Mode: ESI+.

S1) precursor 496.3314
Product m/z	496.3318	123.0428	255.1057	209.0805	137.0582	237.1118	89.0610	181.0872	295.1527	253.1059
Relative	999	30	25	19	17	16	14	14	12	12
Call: Best ion formula, uncertain: C27H46NO7+. The call may need more than this one scan. Eluted at 382 s.

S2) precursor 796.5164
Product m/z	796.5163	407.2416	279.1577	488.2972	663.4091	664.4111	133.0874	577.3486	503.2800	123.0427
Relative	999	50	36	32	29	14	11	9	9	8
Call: Fragments with one fitting formula: 133.0874 C6H13O3+. Eluted at 395 s.

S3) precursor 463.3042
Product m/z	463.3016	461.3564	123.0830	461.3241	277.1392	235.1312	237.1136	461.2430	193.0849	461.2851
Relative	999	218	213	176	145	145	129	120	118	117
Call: Unassigned. Eluted at 396 s.

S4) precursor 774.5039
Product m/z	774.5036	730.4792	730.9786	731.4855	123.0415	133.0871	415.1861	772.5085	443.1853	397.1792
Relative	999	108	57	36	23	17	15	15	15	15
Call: Best ion formula, uncertain: C39H69N5NaO9+. Eluted at 398 s.

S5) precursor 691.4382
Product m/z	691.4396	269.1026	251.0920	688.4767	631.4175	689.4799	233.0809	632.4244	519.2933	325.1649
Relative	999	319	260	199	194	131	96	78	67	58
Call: Ion C37H64NaO10+, likely [M+Na]+ of C37H64O10; structure open. Confidence 0.76. Eluted at 423 s.
Assigned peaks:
  233.0809: C11H14NaO4+
  519.2933: C27H44NaO8+ (C10H20O2 lost)
  691.4396: C37H64NaO10+ precursor

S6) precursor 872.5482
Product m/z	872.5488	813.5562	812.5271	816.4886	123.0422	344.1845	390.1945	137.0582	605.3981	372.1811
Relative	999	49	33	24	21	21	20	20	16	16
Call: Precursor loses C4H8 to 816.4886, C2H4O2 to 812.5271. Eluted at 425 s.

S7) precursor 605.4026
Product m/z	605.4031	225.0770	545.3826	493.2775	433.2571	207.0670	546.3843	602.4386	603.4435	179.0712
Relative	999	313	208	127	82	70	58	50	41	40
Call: Best ion formula, uncertain: C33H58NaO8+. Confidence 0.67. Eluted at 425 s.
Assigned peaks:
  179.0712: C10H11O3+
  207.0670: C11H11O4+
  225.0770: C11H13O5+
  433.2571: C23H38NaO6+ (C10H20O2 lost)
  545.3826: C31H54NaO6+ (C2H4O2 lost)
  605.4031: C33H58NaO8+ precursor

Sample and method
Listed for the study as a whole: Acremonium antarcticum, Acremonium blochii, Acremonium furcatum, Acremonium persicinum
Instrument: impact HD
Preparation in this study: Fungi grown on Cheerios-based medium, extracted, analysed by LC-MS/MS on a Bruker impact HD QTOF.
Method: LC-MS/MS, Bruker impact HD
Medium: Cheerios-based medium
Dataset: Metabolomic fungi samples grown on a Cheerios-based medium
Tags: Metabolomic, fungi, Microbes, Cheerios
Repository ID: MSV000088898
